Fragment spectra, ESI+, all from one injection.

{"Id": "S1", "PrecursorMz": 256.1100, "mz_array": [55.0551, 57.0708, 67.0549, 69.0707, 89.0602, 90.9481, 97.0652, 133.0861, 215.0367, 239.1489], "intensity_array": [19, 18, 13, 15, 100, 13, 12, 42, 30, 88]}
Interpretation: Probably not a sample metabolite as such: iron adduct ion, FeC10H25O2Na+. A better scan would help confirm this. Eluted at 45 s.

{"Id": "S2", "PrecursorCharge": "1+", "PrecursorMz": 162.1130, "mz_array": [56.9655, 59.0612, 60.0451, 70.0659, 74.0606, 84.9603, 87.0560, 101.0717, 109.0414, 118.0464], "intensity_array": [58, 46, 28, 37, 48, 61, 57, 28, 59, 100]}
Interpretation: Tentative composition C7H16NO3+. Much of the strong signal is not assigned to this ion. Eluted at 45 s.

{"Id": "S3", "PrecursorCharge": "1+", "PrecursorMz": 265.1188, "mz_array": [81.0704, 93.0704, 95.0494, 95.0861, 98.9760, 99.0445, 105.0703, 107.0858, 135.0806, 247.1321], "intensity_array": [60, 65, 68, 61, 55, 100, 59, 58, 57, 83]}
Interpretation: Composition C13H17N2O4+; not identified further. A better scan would help confirm this. Eluted at 45 s.
Annotated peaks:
  135.0806 C9H11O+ loss of C4H6N2O3
  107.0858 C8H11+ loss of C5H6N2O4
  105.0703 C8H9+ loss of C5H8N2O4
  99.0445 C5H7O2+ loss of C8H10N2O2
  95.0861 C7H11+ loss of C6H6N2O4
  95.0494 C6H7O+ loss of C7H10N2O3
  93.0704 C7H9+ loss of C6H8N2O4
  81.0704 C6H9+ loss of C7H8N2O4

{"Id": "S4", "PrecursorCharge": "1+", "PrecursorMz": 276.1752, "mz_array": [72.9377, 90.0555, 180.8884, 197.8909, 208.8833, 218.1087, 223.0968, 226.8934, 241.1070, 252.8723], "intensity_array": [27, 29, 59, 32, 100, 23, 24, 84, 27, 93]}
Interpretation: Low-mass fragments fit 90.0555 C3H8NO2+. Eluted at 45 s.

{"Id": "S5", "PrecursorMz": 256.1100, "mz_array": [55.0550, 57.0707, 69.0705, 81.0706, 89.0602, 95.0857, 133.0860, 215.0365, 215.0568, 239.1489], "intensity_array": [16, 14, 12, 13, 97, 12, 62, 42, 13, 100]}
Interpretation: Probably not a sample metabolite as such: iron adduct ion, FeC10H25O2Na+. A better scan would help confirm this. Eluted at 46 s.

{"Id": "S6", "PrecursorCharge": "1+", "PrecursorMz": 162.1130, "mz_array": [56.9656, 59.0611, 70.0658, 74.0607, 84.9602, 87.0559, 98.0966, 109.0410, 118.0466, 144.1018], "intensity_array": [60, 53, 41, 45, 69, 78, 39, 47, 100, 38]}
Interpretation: Tentative composition C7H16NO3+. Eluted at 46 s.

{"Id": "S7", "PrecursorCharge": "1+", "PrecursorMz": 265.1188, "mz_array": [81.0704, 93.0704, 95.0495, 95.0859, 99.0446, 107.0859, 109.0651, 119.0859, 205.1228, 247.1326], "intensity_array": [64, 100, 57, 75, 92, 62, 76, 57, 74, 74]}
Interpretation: Composition C13H17N2O4+; not identified further. A better scan would help confirm this. Eluted at 46 s.
Annotated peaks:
  119.0859 C9H11+ loss of C4H6N2O4
  109.0651 C7H9O+ loss of C6H8N2O3
  107.0859 C8H11+ loss of C5H6N2O4
  99.0446 C5H7O2+ loss of C8H10N2O2
  95.0859 C7H11+ loss of C6H6N2O4
  95.0495 C6H7O+ loss of C7H10N2O3
  93.0704 C7H9+ loss of C6H8N2O4
  81.0704 C6H9+ loss of C7H8N2O4

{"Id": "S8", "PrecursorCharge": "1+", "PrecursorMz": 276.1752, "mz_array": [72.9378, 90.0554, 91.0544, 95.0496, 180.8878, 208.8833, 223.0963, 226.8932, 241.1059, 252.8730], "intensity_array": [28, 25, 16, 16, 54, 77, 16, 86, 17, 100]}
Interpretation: Low-mass fragments fit 91.0544 C7H7+, 90.0554 C3H8NO2+. Eluted at 46 s.

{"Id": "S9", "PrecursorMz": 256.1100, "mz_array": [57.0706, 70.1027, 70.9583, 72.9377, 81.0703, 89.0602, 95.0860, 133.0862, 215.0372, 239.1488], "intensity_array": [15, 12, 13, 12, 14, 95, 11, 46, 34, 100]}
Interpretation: Probably not a sample metabolite as such: iron adduct ion, FeC10H25O2Na+. A better scan would help confirm this. Eluted at 46 s.

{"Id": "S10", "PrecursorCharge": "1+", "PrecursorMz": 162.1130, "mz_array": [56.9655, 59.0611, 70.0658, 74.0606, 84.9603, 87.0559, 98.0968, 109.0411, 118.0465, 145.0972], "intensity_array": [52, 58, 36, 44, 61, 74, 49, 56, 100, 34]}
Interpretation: Tentative composition C7H16NO3+. Eluted at 46 s.

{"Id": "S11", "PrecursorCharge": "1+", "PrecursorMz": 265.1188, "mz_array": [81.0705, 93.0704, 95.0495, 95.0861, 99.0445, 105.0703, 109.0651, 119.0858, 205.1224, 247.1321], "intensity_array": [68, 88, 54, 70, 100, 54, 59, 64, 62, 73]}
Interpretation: Composition C13H17N2O4+; not identified further. A better scan would help confirm this. Eluted at 47 s.
Annotated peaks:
  119.0858 C9H11+ loss of C4H6N2O4
  109.0651 C7H9O+ loss of C6H8N2O3
  105.0703 C8H9+ loss of C5H8N2O4
  99.0445 C5H7O2+ loss of C8H10N2O2
  95.0861 C7H11+ loss of C6H6N2O4
  95.0495 C6H7O+ loss of C7H10N2O3
  93.0704 C7H9+ loss of C6H8N2O4
  81.0705 C6H9+ loss of C7H8N2O4

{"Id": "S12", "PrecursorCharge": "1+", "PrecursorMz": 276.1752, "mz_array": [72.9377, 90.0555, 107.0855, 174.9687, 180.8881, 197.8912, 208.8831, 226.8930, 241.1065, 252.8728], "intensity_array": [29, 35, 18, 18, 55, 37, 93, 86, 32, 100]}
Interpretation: Low-mass fragments fit 90.0555 C3H8NO2+. Eluted at 47 s.

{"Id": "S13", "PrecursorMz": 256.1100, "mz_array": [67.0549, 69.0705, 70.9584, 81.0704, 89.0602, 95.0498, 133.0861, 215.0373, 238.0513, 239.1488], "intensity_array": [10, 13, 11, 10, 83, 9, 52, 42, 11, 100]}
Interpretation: Probably not a sample metabolite as such: iron adduct ion, FeC10H25O2Na+. A better scan would help confirm this. Eluted at 47 s.

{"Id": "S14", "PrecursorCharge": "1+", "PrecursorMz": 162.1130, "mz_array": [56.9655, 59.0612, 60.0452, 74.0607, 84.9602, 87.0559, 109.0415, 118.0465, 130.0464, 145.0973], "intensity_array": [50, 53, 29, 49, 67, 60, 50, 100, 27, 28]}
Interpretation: Tentative composition C7H16NO3+. Eluted at 47 s.

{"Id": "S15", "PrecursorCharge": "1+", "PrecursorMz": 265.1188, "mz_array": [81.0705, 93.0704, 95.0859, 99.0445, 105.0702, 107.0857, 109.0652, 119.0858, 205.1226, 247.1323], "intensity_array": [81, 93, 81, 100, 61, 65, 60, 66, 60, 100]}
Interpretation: Composition C13H17N2O4+; not identified further. A better scan would help confirm this. Eluted at 47 s.
Annotated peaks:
  119.0858 C9H11+ loss of C4H6N2O4
  109.0652 C7H9O+ loss of C6H8N2O3
  107.0857 C8H11+ loss of C5H6N2O4
  105.0702 C8H9+ loss of C5H8N2O4
  99.0445 C5H7O2+ loss of C8H10N2O2
  95.0859 C7H11+ loss of C6H6N2O4
  93.0704 C7H9+ loss of C6H8N2O4
  81.0705 C6H9+ loss of C7H8N2O4

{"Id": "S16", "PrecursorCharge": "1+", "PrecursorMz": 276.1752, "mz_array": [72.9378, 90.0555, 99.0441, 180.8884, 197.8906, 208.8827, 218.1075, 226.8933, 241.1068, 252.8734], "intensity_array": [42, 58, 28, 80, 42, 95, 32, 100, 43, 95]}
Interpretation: Low-mass fragments fit 90.0555 C3H8NO2+. Eluted at 47 s.

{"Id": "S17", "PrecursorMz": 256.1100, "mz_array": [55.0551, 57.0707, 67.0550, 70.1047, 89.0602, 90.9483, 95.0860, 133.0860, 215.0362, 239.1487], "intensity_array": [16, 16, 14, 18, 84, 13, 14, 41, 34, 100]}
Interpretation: Probably not a sample metabolite as such: iron adduct ion, FeC10H25O2Na+. A better scan would help confirm this. Eluted at 47 s.

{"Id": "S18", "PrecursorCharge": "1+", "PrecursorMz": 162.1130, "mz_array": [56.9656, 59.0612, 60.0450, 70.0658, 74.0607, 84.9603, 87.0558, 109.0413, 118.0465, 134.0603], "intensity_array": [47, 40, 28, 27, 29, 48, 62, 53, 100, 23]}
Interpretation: Tentative composition C7H16NO3+. Eluted at 48 s.

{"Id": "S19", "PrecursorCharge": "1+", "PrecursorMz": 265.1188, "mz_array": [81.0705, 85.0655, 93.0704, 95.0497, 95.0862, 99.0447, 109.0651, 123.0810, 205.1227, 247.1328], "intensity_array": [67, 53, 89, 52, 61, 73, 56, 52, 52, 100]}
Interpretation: Tentative composition C13H17N2O4+. A better scan would help confirm this. Eluted at 48 s.
Annotated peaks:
  123.0810 C8H11O+ loss of C5H6N2O3
  109.0651 C7H9O+ loss of C6H8N2O3
  99.0447 C5H7O2+ loss of C8H10N2O2
  95.0862 C7H11+ loss of C6H6N2O4
  95.0497 C6H7O+ loss of C7H10N2O3
  93.0704 C7H9+ loss of C6H8N2O4
  85.0655 C5H9O+ loss of C8H8N2O3
  81.0705 C6H9+ loss of C7H8N2O4

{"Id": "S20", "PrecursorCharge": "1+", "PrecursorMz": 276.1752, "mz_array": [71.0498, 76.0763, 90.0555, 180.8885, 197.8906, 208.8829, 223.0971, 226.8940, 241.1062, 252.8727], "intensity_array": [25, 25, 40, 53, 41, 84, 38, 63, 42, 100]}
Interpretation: Low-mass fragments fit 90.0555 C3H8NO2+, 76.0763 C3H10NO+, 71.0498 C4H7O+. Eluted at 48 s.

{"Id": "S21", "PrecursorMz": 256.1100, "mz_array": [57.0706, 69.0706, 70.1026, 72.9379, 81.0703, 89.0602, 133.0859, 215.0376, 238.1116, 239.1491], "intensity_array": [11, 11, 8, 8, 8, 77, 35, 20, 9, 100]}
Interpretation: Probably not a sample metabolite as such: iron adduct ion, FeC10H25O2Na+. A better scan would help confirm this. Eluted at 48 s.

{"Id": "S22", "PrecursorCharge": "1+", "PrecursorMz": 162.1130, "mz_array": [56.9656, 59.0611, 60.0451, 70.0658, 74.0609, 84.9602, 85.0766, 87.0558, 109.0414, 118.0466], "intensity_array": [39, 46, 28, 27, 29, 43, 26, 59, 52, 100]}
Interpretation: Composition C7H16NO3+; not identified further. Eluted at 48 s.

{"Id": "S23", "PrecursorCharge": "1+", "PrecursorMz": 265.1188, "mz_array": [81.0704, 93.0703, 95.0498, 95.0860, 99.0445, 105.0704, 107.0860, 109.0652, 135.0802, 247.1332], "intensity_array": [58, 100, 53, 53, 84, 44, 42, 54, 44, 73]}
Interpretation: Tentative composition C13H17N2O4+. A better scan would help confirm this. Eluted at 48 s.
Annotated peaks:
  135.0802 C9H11O+ loss of C4H6N2O3
  109.0652 C7H9O+ loss of C6H8N2O3
  107.0860 C8H11+ loss of C5H6N2O4
  105.0704 C8H9+ loss of C5H8N2O4
  99.0445 C5H7O2+ loss of C8H10N2O2
  95.0860 C7H11+ loss of C6H6N2O4
  95.0498 C6H7O+ loss of C7H10N2O3
  93.0703 C7H9+ loss of C6H8N2O4
  81.0704 C6H9+ loss of C7H8N2O4

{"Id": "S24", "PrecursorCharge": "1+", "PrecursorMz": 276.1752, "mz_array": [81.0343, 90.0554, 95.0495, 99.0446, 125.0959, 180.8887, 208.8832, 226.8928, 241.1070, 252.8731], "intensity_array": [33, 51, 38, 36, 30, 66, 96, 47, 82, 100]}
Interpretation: Low-mass fragments fit 90.0554 C3H8NO2+. Eluted at 49 s.

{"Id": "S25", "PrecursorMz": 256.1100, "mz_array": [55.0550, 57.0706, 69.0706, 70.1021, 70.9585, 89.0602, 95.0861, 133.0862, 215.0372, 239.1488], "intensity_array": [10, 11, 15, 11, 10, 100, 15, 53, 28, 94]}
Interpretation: Probably not a sample metabolite as such: iron adduct ion, FeC10H25O2Na+. A better scan would help confirm this. Eluted at 49 s.

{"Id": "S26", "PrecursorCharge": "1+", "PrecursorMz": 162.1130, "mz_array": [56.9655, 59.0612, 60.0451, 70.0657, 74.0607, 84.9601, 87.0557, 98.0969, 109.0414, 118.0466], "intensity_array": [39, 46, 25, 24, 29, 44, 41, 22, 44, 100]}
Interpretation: Tentative composition C7H16NO3+. Eluted at 49 s.

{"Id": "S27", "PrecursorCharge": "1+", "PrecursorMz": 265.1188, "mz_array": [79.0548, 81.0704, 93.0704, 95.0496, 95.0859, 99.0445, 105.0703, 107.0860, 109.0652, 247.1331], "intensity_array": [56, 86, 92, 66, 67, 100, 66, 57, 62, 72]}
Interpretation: Tentative composition C13H17N2O4+. A better scan would help confirm this. Eluted at 49 s.
Annotated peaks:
  109.0652 C7H9O+ loss of C6H8N2O3
  107.0860 C8H11+ loss of C5H6N2O4
  105.0703 C8H9+ loss of C5H8N2O4
  99.0445 C5H7O2+ loss of C8H10N2O2
  95.0859 C7H11+ loss of C6H6N2O4
  95.0496 C6H7O+ loss of C7H10N2O3
  93.0704 C7H9+ loss of C6H8N2O4
  81.0704 C6H9+ loss of C7H8N2O4
  79.0548 C6H7+ loss of C7H10N2O4

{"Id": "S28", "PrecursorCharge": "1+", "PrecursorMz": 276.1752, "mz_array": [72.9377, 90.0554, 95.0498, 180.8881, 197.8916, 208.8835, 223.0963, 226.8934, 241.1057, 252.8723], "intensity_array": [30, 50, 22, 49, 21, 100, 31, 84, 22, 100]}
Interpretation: Low-mass fragments fit 90.0554 C3H8NO2+. Eluted at 49 s.

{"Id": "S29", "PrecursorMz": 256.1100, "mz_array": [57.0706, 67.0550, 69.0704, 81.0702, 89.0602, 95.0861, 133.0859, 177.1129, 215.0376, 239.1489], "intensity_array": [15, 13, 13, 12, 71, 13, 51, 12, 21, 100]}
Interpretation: Probably not a sample metabolite as such: iron adduct ion, FeC10H25O2Na+. A better scan would help confirm this. Eluted at 49 s.

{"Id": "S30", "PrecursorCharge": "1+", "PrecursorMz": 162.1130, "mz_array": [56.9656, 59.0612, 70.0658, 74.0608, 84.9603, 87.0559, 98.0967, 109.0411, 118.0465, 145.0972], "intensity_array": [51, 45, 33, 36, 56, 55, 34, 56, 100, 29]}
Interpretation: Tentative composition C7H16NO3+. Eluted at 50 s.

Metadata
Source given for the study: chemicals
Mass spectrometer: Q Exactive Plus
Dose: 100 uM
Material: phenylacetyl L-glutamine
Time: 45 min
Setting: Floor surface
Title: Swabbing Project Massive Documents data
